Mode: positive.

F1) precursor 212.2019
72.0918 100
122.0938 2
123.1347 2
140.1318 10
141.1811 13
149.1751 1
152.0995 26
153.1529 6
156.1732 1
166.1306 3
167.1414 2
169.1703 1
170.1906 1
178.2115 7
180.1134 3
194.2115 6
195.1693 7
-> The ion is C13H26NO+. This scan alone may not settle the call. Some main peaks are unassigned, so the spectrum may be mixed. Observed at 1583 s.

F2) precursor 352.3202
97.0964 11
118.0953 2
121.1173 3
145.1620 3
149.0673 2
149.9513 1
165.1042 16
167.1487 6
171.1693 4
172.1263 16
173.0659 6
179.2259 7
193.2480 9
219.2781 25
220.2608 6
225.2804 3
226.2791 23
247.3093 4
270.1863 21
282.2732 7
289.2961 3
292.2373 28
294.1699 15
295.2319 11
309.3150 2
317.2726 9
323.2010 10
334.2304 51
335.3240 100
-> The ion is C20H43NNaO2+. Another ion of the same compound would help confirm this. Some main peaks are unassigned, so the spectrum may be mixed. Observed at 1588 s.

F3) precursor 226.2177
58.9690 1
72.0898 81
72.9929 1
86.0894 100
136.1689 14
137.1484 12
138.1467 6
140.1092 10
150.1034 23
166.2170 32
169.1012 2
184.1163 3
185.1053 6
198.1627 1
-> Tentative composition C14H28NO+. This scan alone may not settle the call. Some main peaks are unassigned, so the spectrum may be mixed. Observed at 1596 s.

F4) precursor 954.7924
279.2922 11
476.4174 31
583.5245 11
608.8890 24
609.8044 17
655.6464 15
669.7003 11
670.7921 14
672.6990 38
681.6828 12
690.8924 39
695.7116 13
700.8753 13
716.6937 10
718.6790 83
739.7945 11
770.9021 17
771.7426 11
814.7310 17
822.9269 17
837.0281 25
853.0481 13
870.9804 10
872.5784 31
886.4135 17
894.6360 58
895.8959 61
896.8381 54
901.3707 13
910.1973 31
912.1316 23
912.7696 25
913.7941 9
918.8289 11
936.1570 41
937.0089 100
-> Tentative composition C56H109NO8P+. Observed at 1602 s.

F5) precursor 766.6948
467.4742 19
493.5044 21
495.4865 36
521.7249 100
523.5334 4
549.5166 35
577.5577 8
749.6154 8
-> Tentative composition C47H92NO6+. Observed at 1604 s.

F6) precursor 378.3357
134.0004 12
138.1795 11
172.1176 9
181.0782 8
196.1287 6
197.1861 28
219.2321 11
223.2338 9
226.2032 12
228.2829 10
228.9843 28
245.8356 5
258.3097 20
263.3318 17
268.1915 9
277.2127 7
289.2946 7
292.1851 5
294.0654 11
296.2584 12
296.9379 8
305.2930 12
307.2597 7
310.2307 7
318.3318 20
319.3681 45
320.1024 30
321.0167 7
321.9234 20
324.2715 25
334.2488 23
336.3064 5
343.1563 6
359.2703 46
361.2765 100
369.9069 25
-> Tentative composition C22H45NNaO2+. Another ion of the same compound would help confirm this. Some main peaks are unassigned, so the spectrum may be mixed. Observed at 1618 s.

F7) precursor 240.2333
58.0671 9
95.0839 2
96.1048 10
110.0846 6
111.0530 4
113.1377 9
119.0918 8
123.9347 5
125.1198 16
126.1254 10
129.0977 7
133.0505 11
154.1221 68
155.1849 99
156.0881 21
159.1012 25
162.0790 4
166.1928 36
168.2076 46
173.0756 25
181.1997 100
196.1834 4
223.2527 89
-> Tentative composition C15H30NO+. This scan alone may not settle the call. Some main peaks are unassigned, so the spectrum may be mixed. Observed at 1620 s.

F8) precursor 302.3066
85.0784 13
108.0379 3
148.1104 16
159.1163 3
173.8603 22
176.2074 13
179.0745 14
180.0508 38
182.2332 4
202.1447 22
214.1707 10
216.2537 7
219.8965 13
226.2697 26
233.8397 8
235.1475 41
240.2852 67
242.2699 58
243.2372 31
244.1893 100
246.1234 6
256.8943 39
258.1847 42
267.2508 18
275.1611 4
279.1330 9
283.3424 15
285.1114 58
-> Tentative composition C18H40NO2+. Some main peaks are unassigned, so the spectrum may be mixed. Observed at 1621 s.

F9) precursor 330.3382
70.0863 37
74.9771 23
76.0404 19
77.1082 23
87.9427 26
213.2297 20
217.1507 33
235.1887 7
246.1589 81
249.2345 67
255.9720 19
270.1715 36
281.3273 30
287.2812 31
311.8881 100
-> Tentative composition C20H44NO2+. Some main peaks are unassigned, so the spectrum may be mixed. Observed at 1627 s.

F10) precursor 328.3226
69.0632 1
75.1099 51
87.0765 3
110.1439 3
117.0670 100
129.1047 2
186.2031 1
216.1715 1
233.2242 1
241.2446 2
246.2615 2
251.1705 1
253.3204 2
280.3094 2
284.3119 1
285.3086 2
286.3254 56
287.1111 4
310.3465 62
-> The ion is C20H42NO2+. Some main peaks are unassigned, so the spectrum may be mixed. Observed at 1628 s.

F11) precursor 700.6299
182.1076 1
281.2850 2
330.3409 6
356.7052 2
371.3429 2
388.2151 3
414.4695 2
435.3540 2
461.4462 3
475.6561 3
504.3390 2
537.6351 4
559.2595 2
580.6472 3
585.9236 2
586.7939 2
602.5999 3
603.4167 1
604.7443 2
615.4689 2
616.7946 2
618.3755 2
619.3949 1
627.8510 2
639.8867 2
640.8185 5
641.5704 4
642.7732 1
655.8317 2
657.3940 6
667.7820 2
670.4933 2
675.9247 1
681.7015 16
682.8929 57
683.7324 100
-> Tentative composition C42H86NO4S+. This scan alone may not settle the call. Some main peaks are unassigned, so the spectrum may be mixed. Observed at 1630 s.

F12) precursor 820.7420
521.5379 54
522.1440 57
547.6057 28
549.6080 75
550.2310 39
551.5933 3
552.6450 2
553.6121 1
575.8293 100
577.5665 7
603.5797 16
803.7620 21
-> Tentative composition C51H98NO6+. This scan alone may not settle the call. Some main peaks are unassigned, so the spectrum may be mixed. Observed at 1636 s.

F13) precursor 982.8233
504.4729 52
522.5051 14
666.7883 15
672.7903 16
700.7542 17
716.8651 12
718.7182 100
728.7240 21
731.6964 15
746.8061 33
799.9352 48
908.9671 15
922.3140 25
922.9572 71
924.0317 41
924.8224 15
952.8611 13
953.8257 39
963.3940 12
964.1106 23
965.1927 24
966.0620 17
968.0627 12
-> The ion is C58H113NO8P+. Another ion of the same compound would help confirm this. Observed at 1637 s.

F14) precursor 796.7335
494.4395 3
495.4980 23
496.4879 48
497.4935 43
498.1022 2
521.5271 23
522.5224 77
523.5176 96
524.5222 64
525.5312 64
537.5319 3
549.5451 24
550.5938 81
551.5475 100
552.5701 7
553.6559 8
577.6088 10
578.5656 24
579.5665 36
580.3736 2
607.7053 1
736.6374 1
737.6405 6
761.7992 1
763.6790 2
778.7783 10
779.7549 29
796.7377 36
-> Tentative composition C49H96NO6+. The selected precursor is its M+2 isotope peak. Observed at 1640 s.

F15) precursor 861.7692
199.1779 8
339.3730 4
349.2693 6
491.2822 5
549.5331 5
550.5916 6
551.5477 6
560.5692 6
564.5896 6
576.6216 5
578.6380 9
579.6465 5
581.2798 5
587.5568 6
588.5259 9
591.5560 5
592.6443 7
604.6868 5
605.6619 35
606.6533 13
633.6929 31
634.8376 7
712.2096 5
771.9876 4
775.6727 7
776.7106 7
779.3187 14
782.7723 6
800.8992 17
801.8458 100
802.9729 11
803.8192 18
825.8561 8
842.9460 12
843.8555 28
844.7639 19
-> Tentative composition C53H101N2O6+. Another ion of the same compound would help confirm this. Observed at 1641 s.

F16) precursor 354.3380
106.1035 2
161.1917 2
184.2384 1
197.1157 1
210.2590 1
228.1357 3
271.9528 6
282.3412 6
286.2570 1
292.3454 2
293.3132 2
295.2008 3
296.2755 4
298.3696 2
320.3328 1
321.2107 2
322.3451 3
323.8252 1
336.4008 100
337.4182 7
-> Tentative composition C22H44NO2+. This scan alone may not settle the call. Some main peaks are unassigned, so the spectrum may be mixed. Observed at 1645 s.

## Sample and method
Organism: Homo sapiens
Acquired on: LTQ Orbitrap Velos
Study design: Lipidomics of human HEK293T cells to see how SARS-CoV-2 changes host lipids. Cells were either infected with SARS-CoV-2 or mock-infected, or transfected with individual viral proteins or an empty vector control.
This injection: material: cells; treatment: viral protein orf8 plasmid; strain: HEK293T; time: 48 h
Data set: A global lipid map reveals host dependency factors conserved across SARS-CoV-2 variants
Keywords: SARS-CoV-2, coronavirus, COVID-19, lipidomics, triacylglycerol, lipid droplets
